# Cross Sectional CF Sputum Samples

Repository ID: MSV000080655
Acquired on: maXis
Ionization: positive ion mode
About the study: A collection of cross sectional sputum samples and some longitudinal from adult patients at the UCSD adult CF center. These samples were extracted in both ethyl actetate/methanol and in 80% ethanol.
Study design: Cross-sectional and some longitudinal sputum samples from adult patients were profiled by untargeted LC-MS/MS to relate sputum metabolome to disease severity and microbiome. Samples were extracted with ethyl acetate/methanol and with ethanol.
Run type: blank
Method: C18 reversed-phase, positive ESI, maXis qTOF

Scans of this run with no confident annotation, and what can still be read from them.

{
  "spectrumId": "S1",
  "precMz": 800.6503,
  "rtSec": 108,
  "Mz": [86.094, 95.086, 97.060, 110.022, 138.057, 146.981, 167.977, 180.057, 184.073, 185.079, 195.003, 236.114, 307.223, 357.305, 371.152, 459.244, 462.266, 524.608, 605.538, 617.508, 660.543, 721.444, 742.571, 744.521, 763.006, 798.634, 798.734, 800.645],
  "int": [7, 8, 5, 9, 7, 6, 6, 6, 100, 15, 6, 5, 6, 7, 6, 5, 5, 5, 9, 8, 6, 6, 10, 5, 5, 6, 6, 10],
  "ion": ["", "C7H11+", "", "", "", "", "", "", "", "", "", "", "", "", "", "", "", "", "", "", "", "", "C42H81NO7P+", "", "", "", "", "C46H91NO7P+ precursor"]
}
Likely the lipid PC O-38:2 (C46H90NO7P, [M+H]+). Estimated probability 0.79.

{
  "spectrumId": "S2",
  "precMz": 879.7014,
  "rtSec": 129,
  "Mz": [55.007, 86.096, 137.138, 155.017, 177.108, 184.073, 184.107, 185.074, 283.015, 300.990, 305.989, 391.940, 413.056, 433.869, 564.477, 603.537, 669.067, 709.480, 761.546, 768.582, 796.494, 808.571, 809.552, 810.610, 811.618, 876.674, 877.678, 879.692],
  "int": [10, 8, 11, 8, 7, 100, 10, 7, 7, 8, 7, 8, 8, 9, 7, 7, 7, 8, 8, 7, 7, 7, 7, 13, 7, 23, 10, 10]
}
A weak lead: PC O-44:5, C52H96NO7P, [M+H]+. The selected precursor is its M+1 isotope peak. Estimated probability 0.69.

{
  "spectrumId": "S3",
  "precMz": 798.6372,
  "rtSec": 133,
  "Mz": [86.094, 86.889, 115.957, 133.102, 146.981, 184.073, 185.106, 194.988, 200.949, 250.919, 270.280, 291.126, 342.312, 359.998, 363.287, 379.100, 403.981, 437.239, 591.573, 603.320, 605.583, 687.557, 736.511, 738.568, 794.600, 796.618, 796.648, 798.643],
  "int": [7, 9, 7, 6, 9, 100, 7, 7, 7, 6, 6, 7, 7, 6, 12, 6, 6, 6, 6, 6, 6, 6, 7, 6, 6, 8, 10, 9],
  "ion": ["", "", "", "C10H13+", "", "", "", "", "", "", "C17H36NO+", "", "", "", "C23H39O3+", "", "", "", "C39H75O3+", "", "C40H77O3+", "", "", "", "", "", "", "C46H89NO7P+ precursor"]
}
Likely the lipid PC O-38:3 (C46H88NO7P, [M+H]+). Estimated probability 0.74.
